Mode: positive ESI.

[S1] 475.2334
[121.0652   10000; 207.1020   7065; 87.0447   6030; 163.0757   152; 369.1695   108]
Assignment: Tentative composition C26H35O8+. (p = 0.65). RT = 954 s.
Possible structures for C26H34O8 [M+H]+ (probability): Cc1cc(CCC(=O)OCCOCCOCCOC(=O)CCc2ccc(O)c(C)c2)ccc1O: 12% | COc1ccc(CCC(=O)OCCOCCOCCOC(=O)CCc2ccc(OC)cc2)cc1 (in silico): 5% | other: 83%
Peak assignments: 207.1020: C12H15O3+ | 121.0652: C8H9O+ | 87.0447: C4H7O2+

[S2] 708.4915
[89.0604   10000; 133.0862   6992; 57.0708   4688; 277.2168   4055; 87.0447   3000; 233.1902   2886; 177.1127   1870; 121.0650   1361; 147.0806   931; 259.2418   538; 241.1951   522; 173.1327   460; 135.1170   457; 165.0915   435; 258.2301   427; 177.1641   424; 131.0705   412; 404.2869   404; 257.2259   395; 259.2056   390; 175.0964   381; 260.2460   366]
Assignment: Likely Octoxynol-11, CC(C)(C)CC(C)(C)c1ccc(OCCOCCOCCOCCOCCOCCOCCOCCOCCOCCOCCO)cc1 (C36H66O12, [M+NH4]+). Class: Benzene and substituted derivatives. (p = 0.74). RT = 957 s.
Possible structures for C36H66O12 [M+NH4]+ (probability): Octoxynol-11, CC(C)(C)CC(C)(C)c1ccc(OCCOCCOCCOCCOCCOCCOCCOCCOCCOCCOCCO)cc1: 74% | CCCCCCCCc1ccc(OCCOCCOCCOCCOCCOCCOCCOCCOCCOCCOCCO)cc1: 3% | other: 23%
Peak assignments: 277.2168: C18H29O2+ from *CCOCCOc1ccc(C(C)(C)CC(C)(C)C)cc1 | 233.1902: C16H25O+ from *CCOc1ccc(C(C)(C)CC(C)(C)C)cc1 | 177.1641: C13H21+ | 177.1127: C8H17O4+ from *CCOCCOCCOCCO | 173.1327: C13H17+ | 165.0915: C10H13O2+ | 147.0806: C10H11O+ | 135.1170: C10H15+ | 133.0862: C6H13O3+ from *CCOCCOCCO | 131.0705: C6H11O3+ | 121.0650: C8H9O+ | 89.0604: C4H9O2+ from *CCOCCO | 87.0447: C4H7O2+ | 57.0708: C4H9+ from *C(C)(C)C

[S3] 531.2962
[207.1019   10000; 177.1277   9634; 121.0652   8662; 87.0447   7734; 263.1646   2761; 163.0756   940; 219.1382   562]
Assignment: Likely Cc1cc(CCC(=O)OCCOCCOCCOC(=O)CCc2cc(C)c(O)c(C(C)(C)C)c2)ccc1O (C30H42O8, [M+H]+). Class: Benzene and substituted derivatives. (p = 0.72). RT = 954 s.
Possible structures for C30H42O8 [M+H]+ (probability): Cc1cc(CCC(=O)OCCOCCOCCOC(=O)CCc2cc(C)c(O)c(C(C)(C)C)c2)ccc1O: 72% | other: 28%
Peak assignments: 263.1646: C16H23O3+ from *CCOC(=O)CCc1cc(C)c(O)c(C(C)(C)C)c1 | 219.1382: C14H19O2+ from *C(=O)CCc1cc(C)c(O)c(C(C)(C)C)c1 | 207.1019: C12H15O3+ from *CCOC(=O)CCc1ccc(O)c(C)c1 | 177.1277: C12H17O+ from *Cc1cc(C)c(O)c(C(C)(C)C)c1 | 163.0756: C10H11O2+ from *C(=O)CCc1ccc(O)c(C)c1 | 121.0652: C8H9O+ from *Cc1ccc(O)c(C)c1 | 87.0447: C4H7O2+

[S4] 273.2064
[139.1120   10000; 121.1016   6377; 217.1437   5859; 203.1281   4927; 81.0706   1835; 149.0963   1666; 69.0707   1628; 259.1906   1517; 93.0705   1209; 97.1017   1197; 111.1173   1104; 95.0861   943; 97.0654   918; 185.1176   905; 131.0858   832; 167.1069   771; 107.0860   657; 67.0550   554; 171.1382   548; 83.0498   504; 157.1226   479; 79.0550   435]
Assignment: [M+H]+ of C15H28O4; a weak lead is 10-O-butyl 1-O-methyl decanedioate, CCCCOC(=O)CCCCCCCCC(=O)OC or something close to it. (p = 0.52). RT = 958 s.
Possible structures for C15H28O4 [M+H]+ (probability): 10-O-butyl 1-O-methyl decanedioate, CCCCOC(=O)CCCCCCCCC(=O)OC: 29% | other: 71%
Peak assignments: 259.1906: C14H27O4+ loss of CH2 | 217.1437: C11H21O4+ loss of C4H8 | 203.1281: C10H19O4+ loss of C5H10 | 185.1176: C10H17O3+ loss of C5H12O | 171.1382: C10H19O2+ | 157.1226: C9H17O2+ | 149.0963: C10H13O+ | 139.1120: C9H15O+ | 131.0858: C10H11+ | 121.1016: C9H13+ | 111.1173: C8H15+ | 107.0860: C8H11+ | 97.1017: C7H13+ | 97.0654: C6H9O+ | 95.0861: C7H11+ | 93.0705: C7H9+ | 83.0498: C5H7O+ | 81.0706: C6H9+ | 79.0550: C6H7+ | 69.0707: C5H9+ | 67.0550: C5H7+

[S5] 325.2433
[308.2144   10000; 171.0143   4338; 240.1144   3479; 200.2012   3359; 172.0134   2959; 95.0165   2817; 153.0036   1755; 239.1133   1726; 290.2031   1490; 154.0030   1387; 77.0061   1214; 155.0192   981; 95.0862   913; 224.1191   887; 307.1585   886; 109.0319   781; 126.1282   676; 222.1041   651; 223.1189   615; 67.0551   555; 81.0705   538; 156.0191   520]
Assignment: Low-mass fragments fit 126.1282 C8H16N+, 95.0862 C7H11+, 81.0705 C6H9+, 67.0551 C5H7+. No confident formula. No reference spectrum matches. RT = 958 s

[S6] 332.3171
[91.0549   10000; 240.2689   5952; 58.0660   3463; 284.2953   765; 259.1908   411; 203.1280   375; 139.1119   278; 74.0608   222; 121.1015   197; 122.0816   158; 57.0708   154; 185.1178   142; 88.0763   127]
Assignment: Tentative composition C19H42NO3+. (p = 0.80). RT = 956 s.
Peak assignments: 284.2953: C18H38NO+ loss of CH4O2 | 240.2689: C16H34N+ loss of C3H8O3 | 91.0549: C7H7+ | 58.0660: C3H8N+

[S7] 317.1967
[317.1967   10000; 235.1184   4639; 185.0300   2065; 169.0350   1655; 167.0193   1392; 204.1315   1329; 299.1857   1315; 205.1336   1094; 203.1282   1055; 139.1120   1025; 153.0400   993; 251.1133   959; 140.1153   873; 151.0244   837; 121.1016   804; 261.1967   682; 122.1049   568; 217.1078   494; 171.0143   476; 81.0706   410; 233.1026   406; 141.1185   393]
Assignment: Mass differences fit H2O to 299.1857. Low-mass fragments fit 139.1120 C9H15O+, 121.1016 C9H13+, 81.0706 C6H9+. No confident formula. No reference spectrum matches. RT = 959 s

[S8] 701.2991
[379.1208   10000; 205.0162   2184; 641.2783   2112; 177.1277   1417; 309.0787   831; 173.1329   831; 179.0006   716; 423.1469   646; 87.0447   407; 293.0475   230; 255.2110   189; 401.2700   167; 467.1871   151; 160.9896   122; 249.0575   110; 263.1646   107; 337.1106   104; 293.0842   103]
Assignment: Mass differences fit C2H4O2 to 641.2783. Low-mass fragments fit 173.1329 C13H17+. No confident formula. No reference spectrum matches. RT = 955 s

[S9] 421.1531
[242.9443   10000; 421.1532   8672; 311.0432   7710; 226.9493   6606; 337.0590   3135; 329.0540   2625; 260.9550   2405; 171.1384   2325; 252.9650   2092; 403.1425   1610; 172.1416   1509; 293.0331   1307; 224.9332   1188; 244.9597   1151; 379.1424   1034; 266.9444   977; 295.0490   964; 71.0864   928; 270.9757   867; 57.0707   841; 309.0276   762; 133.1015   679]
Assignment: Mass differences fit H2O to 403.1425, C2H2O to 379.1424. Low-mass fragments fit 133.1015 C10H13+, 71.0864 C5H11+, 57.0707 C4H9+. No confident formula. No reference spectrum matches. RT = 960 s

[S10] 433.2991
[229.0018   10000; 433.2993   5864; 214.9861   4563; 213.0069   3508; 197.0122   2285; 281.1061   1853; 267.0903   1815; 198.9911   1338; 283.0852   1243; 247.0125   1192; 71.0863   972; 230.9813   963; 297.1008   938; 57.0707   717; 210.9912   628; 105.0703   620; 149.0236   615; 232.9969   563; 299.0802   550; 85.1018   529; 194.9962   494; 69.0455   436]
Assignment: Low-mass fragments fit 105.0703 C8H9+, 85.1018 C6H13+, 71.0863 C5H11+, 57.0707 C4H9+. No confident formula. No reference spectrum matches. RT = 960 s

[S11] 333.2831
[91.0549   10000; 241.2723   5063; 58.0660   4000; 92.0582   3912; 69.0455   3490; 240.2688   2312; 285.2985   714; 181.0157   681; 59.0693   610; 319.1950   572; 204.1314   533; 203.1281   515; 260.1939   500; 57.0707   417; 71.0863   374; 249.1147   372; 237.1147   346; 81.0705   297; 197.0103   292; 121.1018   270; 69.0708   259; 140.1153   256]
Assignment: Low-mass fragments fit 91.0549 C7H7+, 69.0455 C3H5N2+, 58.0660 C3H8N+. Commonly read as 91.0549 (benzyl or tropylium), though other structures fit. No confident formula. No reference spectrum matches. RT = 958 s

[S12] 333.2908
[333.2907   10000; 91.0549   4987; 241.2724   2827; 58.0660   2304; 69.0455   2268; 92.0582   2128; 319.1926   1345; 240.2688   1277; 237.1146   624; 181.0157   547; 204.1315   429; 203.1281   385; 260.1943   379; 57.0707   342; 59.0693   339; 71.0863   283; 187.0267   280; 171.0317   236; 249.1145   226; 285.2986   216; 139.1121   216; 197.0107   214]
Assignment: Low-mass fragments fit 91.0549 C7H7+, 71.0863 C5H11+, 69.0455 C3H5N2+, 58.0660 C3H8N+, 57.0707 C4H9+. Commonly read as 91.0549 (benzyl or tropylium), though other structures fit. No confident formula. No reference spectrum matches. RT = 960 s

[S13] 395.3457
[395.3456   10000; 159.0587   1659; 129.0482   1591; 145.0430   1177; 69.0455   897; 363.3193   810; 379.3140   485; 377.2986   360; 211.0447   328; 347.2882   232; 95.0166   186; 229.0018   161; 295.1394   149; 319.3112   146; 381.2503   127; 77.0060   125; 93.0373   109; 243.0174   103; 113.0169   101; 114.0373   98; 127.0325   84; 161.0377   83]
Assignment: Mass differences fit CH4O to 363.3193. Low-mass fragments fit 69.0455 C3H5N2+. No confident formula. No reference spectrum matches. RT = 957 s

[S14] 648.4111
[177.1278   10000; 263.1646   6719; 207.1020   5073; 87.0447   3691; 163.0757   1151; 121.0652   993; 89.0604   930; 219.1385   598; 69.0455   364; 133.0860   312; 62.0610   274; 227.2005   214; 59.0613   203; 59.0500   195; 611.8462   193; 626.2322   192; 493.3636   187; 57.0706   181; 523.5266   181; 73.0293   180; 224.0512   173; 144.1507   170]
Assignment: [M+NH4]+ of C36H54O9; best candidate, uncertain: Cc1cc(CCC(=O)OCCOCCOCCOCCOC(=O)CCc2cc(C)c(O)c(C(C)(C)C)c2)cc(C(C)(C)C)c1O. Class: Benzene and substituted derivatives. (p = 0.64). RT = 956 s.
Possible structures for C36H54O9 [M+NH4]+ (probability): Cc1cc(CCC(=O)OCCOCCOCCOCCOC(=O)CCc2cc(C)c(O)c(C(C)(C)C)c2)cc(C(C)(C)C)c1O: 64% | other: 36%
Peak assignments: 263.1646: C16H23O3+ | 219.1385: C14H19O2+ | 207.1020: C12H15O3+ | 177.1278: C12H17O+ | 163.0757: C10H11O2+ | 121.0652: C8H9O+ | 87.0447: C4H7O2+

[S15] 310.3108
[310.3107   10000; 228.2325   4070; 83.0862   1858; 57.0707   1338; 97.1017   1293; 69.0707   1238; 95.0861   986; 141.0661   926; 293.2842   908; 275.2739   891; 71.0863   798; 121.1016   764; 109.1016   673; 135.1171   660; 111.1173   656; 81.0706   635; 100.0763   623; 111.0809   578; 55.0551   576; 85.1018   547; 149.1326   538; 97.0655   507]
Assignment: A weak lead: FA 20:1 amide, C20H39NO, [M+H]+. (p = 0.50). RT = 959 s.
Peak assignments: 310.3107: C20H40NO+ (precursor) | 293.2842: C20H37O+ loss of NH3 | 275.2739: C20H35+ loss of H2O + NH3 | 228.2325: C14H30NO+ loss of C6H10 | 149.1326: C11H17+ | 135.1171: C10H15+ | 121.1016: C9H13+ | 111.1173: C8H15+ | 111.0809: C7H11O+ | 109.1016: C8H13+ | 100.0763: C5H10NO+ | 97.1017: C7H13+ | 97.0655: C6H9O+ | 95.0861: C7H11+ | 85.1018: C6H13+ | 83.0862: C6H11+ | 81.0706: C6H9+ | 71.0863: C5H11+ | 69.0707: C5H9+ | 57.0707: C4H9+ | 55.0551: C4H7+

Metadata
Acquired on: Q Exactive
This injection: run type: blank
Title: Tiny Earth JGI strains Batch 1
Tags: Tiny Earth, JGI, Antibiotic Discovery
